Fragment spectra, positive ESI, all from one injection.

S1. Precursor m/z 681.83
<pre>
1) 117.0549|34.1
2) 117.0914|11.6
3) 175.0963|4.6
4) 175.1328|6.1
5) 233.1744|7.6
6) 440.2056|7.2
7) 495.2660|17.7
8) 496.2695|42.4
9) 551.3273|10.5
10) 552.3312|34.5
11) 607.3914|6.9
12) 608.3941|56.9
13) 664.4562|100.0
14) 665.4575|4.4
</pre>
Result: Small ions: 117.0914 C6H13O2+, 117.0549 C5H9O3+. No confident formula. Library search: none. Eluted at 10.9 min.

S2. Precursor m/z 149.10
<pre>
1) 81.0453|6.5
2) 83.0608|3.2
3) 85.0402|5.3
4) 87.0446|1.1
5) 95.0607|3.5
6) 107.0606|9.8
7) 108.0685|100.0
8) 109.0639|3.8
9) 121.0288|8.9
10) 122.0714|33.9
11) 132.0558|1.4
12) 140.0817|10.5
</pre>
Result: No confident formula. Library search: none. Eluted at 11.8 min.

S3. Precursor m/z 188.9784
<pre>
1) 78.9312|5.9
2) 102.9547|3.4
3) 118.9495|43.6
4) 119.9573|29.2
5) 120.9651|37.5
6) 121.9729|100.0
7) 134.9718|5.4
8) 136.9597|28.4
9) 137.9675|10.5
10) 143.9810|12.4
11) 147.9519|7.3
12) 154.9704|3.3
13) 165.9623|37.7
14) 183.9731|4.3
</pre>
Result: Reads as inorganic or metal-containing ion. Confidence 0.80. Eluted at 12.0 min.

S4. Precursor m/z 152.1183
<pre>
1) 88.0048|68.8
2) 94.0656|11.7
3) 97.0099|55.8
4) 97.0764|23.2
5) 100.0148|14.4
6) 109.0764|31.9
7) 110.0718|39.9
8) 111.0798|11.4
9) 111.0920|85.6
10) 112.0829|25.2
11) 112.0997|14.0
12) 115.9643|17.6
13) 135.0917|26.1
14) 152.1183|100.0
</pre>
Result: Small ions: 135.0917 C8H11N2+, 111.0920 C6H11N2+, 109.0764 C6H9N2+, 97.0764 C5H9N2+, 94.0656 C6H8N+. No confident formula. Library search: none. Eluted at 11.6 min.

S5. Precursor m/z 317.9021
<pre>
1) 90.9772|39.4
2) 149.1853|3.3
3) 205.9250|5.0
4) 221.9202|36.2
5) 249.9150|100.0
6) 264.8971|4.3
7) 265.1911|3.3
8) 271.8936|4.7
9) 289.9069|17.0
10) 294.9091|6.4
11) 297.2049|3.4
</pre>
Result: Reads as inorganic or metal-containing ion. Confidence 0.80. Eluted at 11.9 min.

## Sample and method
Organism: Homo sapiens
Instrument: Q Exactive
Method: Q Exactive
Material: feces
Project: AMG SeedGrant
MassIVE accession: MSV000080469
